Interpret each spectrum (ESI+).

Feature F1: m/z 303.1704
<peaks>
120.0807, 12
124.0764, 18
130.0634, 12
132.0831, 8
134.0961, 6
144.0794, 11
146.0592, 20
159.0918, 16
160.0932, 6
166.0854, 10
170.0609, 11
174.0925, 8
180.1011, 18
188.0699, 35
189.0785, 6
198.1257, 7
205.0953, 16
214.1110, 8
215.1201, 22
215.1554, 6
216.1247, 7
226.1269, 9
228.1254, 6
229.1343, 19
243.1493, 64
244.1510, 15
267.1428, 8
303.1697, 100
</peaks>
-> C17H23N2O3+; most likely C17H22N2O3 as [M+H]+. No structure assigned. Likely class: Carboxylic acids and derivatives. Retention time: 294 s.
Peak assignments: 303.1697 = C17H23N2O3+ precursor; 243.1493 = C15H19N2O+ loss of C2H4O2; 229.1343 = C14H17N2O+ loss of C3H6O2; 228.1254 = C14H16N2O+•; 214.1110 = C13H14N2O+•; 188.0699 = C11H10NO2+; 180.1011 = C10H14NO2+; 170.0609 = C11H8NO+; 166.0854 = C9H12NO2+; 159.0918 = C10H11N2+; 146.0592 = C9H8NO+; 134.0961 = C9H12N+; 124.0764 = C7H10NO+; 120.0807 = C8H10N+
Candidates for C17H22N2O3 [M+H]+, with the chance of each: 2-(2-ethylbutanoylamino)-3-(1H-indol-3-yl)propanoic acid, CCC(CC)C(=O)NC(Cc1c[nH]c2ccccc12)C(=O)O: 12%; 3-(1H-indol-3-yl)-2-(2-methylpentanoylamino)propanoic acid, CCCC(C)C(=O)NC(Cc1c[nH]c2ccccc12)C(=O)O: 9%; 3-(1H-indol-3-yl)-2-(4-methylpentanoylamino)propanoic acid, CC(C)CCC(=O)NC(Cc1c[nH]c2ccccc12)C(=O)O (in silico): 6%; 3-(1H-indol-3-yl)-2-(3-methylpentanoylamino)propanoic acid, CCC(C)CC(=O)NC(Cc1c[nH]c2ccccc12)C(=O)O: 6%; none of these: 67%

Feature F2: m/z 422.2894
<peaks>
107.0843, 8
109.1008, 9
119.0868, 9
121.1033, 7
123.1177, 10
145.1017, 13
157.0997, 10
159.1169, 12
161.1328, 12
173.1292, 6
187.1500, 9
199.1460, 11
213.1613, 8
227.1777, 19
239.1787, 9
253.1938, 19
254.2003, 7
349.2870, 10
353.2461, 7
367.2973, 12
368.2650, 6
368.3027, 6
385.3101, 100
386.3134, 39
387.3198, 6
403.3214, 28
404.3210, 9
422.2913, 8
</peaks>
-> Ion formula C24H40NO5+; adduct and structure open. A better scan would help confirm this. Some main peaks are unassigned, so the spectrum may be mixed. Retention time: 303 s.

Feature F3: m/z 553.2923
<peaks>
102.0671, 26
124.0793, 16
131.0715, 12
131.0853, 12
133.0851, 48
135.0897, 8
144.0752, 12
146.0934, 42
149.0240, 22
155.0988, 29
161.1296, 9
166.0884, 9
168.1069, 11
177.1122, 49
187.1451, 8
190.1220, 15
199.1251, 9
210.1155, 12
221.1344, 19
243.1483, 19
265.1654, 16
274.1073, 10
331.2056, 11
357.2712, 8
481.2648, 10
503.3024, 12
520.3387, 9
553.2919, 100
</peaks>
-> Small ions: 131.0853 C10H11+. No formula scored well. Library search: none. Retention time: 299 s.

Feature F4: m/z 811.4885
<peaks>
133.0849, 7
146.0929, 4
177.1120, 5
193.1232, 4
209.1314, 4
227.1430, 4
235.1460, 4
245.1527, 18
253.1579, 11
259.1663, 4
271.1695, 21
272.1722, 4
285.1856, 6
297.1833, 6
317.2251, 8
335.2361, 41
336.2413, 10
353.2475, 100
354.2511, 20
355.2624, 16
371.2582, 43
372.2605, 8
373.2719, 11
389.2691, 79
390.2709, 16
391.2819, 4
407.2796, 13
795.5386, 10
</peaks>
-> C36H75O19+; most likely C36H74O19 as [M+H]+. No structure assigned. A better scan would help confirm this. Retention time: 295 s.
Peak assignments: 407.2796 = C24H39O5+; 389.2691 = C24H37O4+; 373.2719 = C24H37O3+; 371.2582 = C24H35O3+; 355.2624 = C24H35O2+; 353.2475 = C24H33O2+; 335.2361 = C24H31O+; 317.2251 = C24H29+; 297.1833 = C20H25O2+; 285.1856 = C19H25O2+; 271.1695 = C18H23O2+; 253.1579 = C18H21O+; 245.1527 = C16H21O2+; 227.1430 = C16H19O+; 209.1314 = C16H17+; 177.1120 = C8H17O4+; 133.0849 = C6H13O3+
Candidates for C36H74O19 [M+H]+, with the chance of each: OCCOCCOCCOCCOCCOCCOCCOCCOCCOCCOCCOCCOCCOCCOCCOCCOCCOCCO: 34%; none of these: 66%

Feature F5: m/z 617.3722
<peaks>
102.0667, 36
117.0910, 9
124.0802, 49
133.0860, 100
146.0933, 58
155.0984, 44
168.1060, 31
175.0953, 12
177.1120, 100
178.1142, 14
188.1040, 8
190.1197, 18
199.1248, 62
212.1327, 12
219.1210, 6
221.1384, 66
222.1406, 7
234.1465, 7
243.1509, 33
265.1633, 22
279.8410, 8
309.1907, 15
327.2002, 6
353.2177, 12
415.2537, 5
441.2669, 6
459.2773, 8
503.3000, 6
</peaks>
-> Ion formula probably C28H57O14+. Likely class: Organooxygen compounds. Retention time: 290 s.
Peak assignments: 459.2773 = C20H43O11+; 441.2669 = C20H41O10+; 415.2537 = C18H39O10+; 353.2177 = C16H33O8+; 327.2002 = C14H31O8+; 309.1907 = C14H29O7+; 265.1633 = C12H25O6+; 221.1384 = C10H21O5+; 177.1120 = C8H17O4+; 175.0953 = C8H15O4+; 133.0860 = C6H13O3+; 117.0910 = C6H13O2+
Candidates, with the chance of each: HO-PEG14-OH, OCCOCCOCCOCCOCCOCCOCCOCCOCCOCCOCCOCCOCCOCCO as [M+H-H2O]+: 30%; C1COCCOCCOCCOCCOCCOCCOCCOCCOCCOCCOCCOCCOCCO1 as [M+H]+: 26%; none of these: 44%

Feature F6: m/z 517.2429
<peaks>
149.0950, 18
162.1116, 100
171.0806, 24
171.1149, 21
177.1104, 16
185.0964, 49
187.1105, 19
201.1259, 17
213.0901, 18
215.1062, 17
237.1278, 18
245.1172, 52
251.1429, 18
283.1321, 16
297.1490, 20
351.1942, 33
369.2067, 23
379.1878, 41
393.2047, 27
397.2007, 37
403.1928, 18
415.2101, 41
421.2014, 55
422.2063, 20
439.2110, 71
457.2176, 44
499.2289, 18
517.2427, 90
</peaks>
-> C28H37O9+; most likely C28H36O9 as [M+H]+. No structure assigned. Retention time: 296 s.
Peak assignments: 517.2427 = C28H37O9+ precursor; 439.2110 = C26H31O6+ loss of C2H6O3; 421.2014 = C26H29O5+ loss of C2H8O4; 415.2101 = C24H31O6+; 397.2007 = C24H29O5+; 393.2047 = C25H29O4+; 379.1878 = C24H27O4+; 369.2067 = C23H29O4+; 351.1942 = C23H27O3+; 297.1490 = C19H21O3+; 283.1321 = C18H19O3+; 251.1429 = C18H19O+; 245.1172 = C15H17O3+; 237.1278 = C17H17O+; 215.1062 = C14H15O2+; 213.0901 = C14H13O2+; 187.1105 = C13H15O+; 185.0964 = C13H13O+; 171.0806 = C12H11O+; 149.0950 = C10H13O+

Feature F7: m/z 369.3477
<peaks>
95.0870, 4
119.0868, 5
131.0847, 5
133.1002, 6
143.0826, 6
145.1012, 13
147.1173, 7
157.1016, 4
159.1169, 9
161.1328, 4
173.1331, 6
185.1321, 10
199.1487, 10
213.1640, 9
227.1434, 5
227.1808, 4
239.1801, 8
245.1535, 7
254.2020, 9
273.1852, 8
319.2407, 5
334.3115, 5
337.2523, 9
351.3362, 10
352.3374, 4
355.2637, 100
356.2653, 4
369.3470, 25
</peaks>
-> Mass differences fit H2O to 351.3362. Small ions: 159.1169 C12H15+, 147.1173 C11H15+, 145.1012 C11H13+, 133.1002 C10H13+. No formula scored well. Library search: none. Retention time: 310 s.

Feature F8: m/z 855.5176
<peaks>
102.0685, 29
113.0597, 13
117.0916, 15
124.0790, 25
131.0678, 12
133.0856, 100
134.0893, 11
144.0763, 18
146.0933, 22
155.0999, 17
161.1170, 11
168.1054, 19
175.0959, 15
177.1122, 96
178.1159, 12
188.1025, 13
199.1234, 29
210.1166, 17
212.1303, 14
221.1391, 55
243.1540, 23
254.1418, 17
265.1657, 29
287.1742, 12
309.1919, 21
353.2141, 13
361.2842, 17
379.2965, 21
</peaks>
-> C38H79O20+; most likely C38H78O20 as [M+H]+. No structure assigned. Retention time: 291 s.
Peak assignments: 309.1919 = C14H29O7+; 265.1657 = C12H25O6+; 221.1391 = C10H21O5+; 177.1122 = C8H17O4+; 175.0959 = C8H15O4+; 161.1170 = C8H17O3+; 133.0856 = C6H13O3+; 117.0916 = C6H13O2+; 113.0597 = C6H9O2+
Candidates for C38H78O20 [M+H]+, with the chance of each: OCCOCCOCCOCCOCCOCCOCCOCCOCCOCCOCCOCCOCCOCCOCCOCCOCCOCCOCCO: 50%; none of these: 50%

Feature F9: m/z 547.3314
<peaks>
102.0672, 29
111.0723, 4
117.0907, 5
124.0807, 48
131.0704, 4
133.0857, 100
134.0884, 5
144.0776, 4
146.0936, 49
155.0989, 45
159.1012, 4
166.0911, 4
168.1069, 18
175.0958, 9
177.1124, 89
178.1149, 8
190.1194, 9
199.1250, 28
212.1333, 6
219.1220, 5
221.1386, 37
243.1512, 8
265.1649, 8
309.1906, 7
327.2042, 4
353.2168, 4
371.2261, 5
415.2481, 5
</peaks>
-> [M+H]+ of C24H50O13, probably dodecaethylene glycol, OCCOCCOCCOCCOCCOCCOCCOCCOCCOCCOCCOCCO. Likely class: Organooxygen compounds. Retention time: 288 s.
Peak assignments: 371.2261 = C16H35O9+; 309.1906 = C14H29O7+; 265.1649 = C12H25O6+; 221.1386 = C10H21O5+; 219.1220 = C10H19O5+; 177.1124 = C8H17O4+; 175.0958 = C8H15O4+; 133.0857 = C6H13O3+; 131.0704 = C6H11O3+; 117.0907 = C6H13O2+
Candidates for C24H50O13 [M+H]+, with the chance of each: dodecaethylene glycol, OCCOCCOCCOCCOCCOCCOCCOCCOCCOCCOCCOCCO: 81%; OCCOCCOCCOCCOCCOCCCCOCCOCCOCCOCCOCCOO: 5%; none of these: 14%

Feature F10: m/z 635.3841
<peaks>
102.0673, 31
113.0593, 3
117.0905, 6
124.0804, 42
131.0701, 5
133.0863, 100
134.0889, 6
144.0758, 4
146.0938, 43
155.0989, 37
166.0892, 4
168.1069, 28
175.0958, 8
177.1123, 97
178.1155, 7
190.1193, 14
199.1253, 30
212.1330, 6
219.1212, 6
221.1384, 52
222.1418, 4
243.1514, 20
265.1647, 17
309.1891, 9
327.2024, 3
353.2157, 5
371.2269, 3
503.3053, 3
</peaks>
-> [M+H]+ of C28H58O15, probably HO-PEG14-OH, OCCOCCOCCOCCOCCOCCOCCOCCOCCOCCOCCOCCOCCOCCO. Likely class: Organooxygen compounds. Retention time: 288 s.
Peak assignments: 353.2157 = C16H33O8+; 309.1891 = C14H29O7+; 265.1647 = C12H25O6+; 221.1384 = C10H21O5+; 219.1212 = C10H19O5+; 177.1123 = C8H17O4+; 175.0958 = C8H15O4+; 133.0863 = C6H13O3+; 131.0701 = C6H11O3+; 117.0905 = C6H13O2+
Candidates for C28H58O15 [M+H]+, with the chance of each: HO-PEG14-OH, OCCOCCOCCOCCOCCOCCOCCOCCOCCOCCOCCOCCOCCOCCO: 75%; none of these: 25%

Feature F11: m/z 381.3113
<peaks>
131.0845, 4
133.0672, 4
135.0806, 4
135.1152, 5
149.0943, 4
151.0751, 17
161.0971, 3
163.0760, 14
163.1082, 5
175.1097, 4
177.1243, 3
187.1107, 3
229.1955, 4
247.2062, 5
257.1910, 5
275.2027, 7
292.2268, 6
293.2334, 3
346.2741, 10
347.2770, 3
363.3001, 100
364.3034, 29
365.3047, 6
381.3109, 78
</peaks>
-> Ion formula probably C22H41N2O3+. Retention time: 304 s.
Peak assignments: 381.3109 = C22H41N2O3+ precursor; 363.3001 = C22H39N2O2+ loss of H2O; 346.2741 = C22H36NO2+ loss of H2O + NH3; 292.2268 = C18H30NO2+ loss of C4H11NO; 247.2062 = C17H27O+; 163.1082 = C6H15N2O3+; 163.0760 = C10H11O2+; 151.0751 = C9H11O2+; 135.0806 = C9H11O+

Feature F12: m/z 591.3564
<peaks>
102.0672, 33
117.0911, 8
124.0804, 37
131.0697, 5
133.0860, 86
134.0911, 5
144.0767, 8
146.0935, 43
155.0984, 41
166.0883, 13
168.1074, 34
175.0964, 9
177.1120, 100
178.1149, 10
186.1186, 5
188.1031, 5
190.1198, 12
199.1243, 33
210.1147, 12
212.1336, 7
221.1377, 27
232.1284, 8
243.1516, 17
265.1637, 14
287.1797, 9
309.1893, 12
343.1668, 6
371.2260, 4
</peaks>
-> Tentatively HO-PEG13-OH, OCCOCCOCCOCCOCCOCCOCCOCCOCCOCCOCCOCCOCCO (C26H54O14, [M+H]+). Likely class: Organooxygen compounds. Retention time: 293 s.
Peak assignments: 371.2260 = C16H35O9+; 309.1893 = C14H29O7+; 287.1797 = C22H23+; 265.1637 = C12H25O6+; 221.1377 = C10H21O5+; 177.1120 = C8H17O4+; 175.0964 = C8H15O4+; 133.0860 = C6H13O3+; 131.0697 = C6H11O3+; 117.0911 = C6H13O2+
Candidates for C26H54O14 [M+H]+, with the chance of each: HO-PEG13-OH, OCCOCCOCCOCCOCCOCCOCCOCCOCCOCCOCCOCCOCCO: 59%; none of these: 41%

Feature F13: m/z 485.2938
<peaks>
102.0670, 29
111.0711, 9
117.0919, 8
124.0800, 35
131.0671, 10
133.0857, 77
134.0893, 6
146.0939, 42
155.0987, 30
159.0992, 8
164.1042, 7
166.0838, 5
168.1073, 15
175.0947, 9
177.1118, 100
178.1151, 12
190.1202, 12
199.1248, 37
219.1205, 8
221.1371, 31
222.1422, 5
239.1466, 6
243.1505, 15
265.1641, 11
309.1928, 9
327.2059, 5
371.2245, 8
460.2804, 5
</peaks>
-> Ion formula probably C22H45O11+. Another ion of the same compound would help confirm this. Retention time: 285 s.
Peak assignments: 265.1641 = C12H25O6+; 221.1371 = C10H21O5+; 177.1118 = C8H17O4+; 133.0857 = C6H13O3+; 117.0919 = C6H13O2+

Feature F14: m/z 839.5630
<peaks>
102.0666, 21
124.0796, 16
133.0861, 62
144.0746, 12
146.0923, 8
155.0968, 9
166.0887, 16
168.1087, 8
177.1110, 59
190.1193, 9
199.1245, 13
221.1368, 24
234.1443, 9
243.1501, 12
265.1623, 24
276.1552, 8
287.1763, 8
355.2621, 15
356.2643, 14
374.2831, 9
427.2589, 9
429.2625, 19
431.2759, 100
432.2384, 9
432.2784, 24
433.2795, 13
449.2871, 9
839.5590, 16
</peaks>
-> Ion formula probably C48H80NaO10+. Retention time: 281 s.
Peak assignments: 839.5590 = C48H80NaO10+ precursor; 431.2759 = C24H40NaO5+

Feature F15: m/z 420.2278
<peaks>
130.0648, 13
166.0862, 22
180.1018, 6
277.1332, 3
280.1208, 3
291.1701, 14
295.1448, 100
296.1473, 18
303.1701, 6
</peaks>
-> Ion formula probably C25H30N3O3+. Retention time: 306 s.
Peak assignments: 303.1701 = C17H23N2O3+; 295.1448 = C18H19N2O2+; 291.1701 = C16H23N2O3+; 180.1018 = C10H14NO2+; 166.0862 = C9H12NO2+; 130.0648 = C9H8N+

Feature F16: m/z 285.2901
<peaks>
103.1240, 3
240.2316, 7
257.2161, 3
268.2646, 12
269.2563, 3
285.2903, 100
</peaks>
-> C17H37N2O+; most likely C17H36N2O as [M+H]+. No structure assigned. Retention time: 313 s.
Peak assignments: 285.2903 = C17H37N2O+ precursor; 268.2646 = C17H34NO+ loss of NH3; 240.2316 = C15H30NO+ loss of C2H7N

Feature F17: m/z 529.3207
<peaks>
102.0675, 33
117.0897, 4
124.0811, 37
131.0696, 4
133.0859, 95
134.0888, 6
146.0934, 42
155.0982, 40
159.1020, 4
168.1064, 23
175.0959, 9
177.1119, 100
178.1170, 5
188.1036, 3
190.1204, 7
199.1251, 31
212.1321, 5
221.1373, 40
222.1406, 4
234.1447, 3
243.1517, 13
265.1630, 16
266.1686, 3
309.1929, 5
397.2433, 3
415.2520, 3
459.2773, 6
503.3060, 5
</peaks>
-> Ion formula probably C24H49O12+. Another ion of the same compound would help confirm this. Retention time: 288 s.
Peak assignments: 503.3060 = C22H47O12+ loss of C2H2; 459.2773 = C20H43O11+ loss of C4H6O; 265.1630 = C12H25O6+; 221.1373 = C10H21O5+; 177.1119 = C8H17O4+; 175.0959 = C8H15O4+; 133.0859 = C6H13O3+; 131.0696 = C6H11O3+

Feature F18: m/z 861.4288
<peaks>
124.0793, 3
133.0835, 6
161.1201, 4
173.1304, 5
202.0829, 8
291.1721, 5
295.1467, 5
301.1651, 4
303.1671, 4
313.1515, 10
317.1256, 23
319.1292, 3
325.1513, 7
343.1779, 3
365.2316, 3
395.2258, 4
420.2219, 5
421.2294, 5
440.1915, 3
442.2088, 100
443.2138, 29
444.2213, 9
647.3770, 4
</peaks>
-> Ion formula probably C50H58N6NaO6+. Retention time: 307 s.
Peak assignments: 291.1721 = C19H24NaO+

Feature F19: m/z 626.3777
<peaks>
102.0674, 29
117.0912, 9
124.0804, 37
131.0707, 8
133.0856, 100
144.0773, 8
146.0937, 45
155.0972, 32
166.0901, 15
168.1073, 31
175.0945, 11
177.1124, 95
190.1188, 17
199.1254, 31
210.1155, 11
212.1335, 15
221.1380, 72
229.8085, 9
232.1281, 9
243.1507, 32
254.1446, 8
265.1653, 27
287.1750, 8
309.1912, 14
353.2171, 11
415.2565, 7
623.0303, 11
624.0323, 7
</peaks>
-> Small ions: 131.0707 C6H11O3+, 117.0912 C6H13O2+. No formula scored well. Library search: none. Retention time: 293 s.

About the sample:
Organism or sample type: Homo sapiens
MS platform: maXis
Study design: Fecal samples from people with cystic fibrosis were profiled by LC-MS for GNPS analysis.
Material: feces
Clinical group: cystic fibrosis
Data set: CF Fecal study
Keywords: cystic fibrosis, fecal
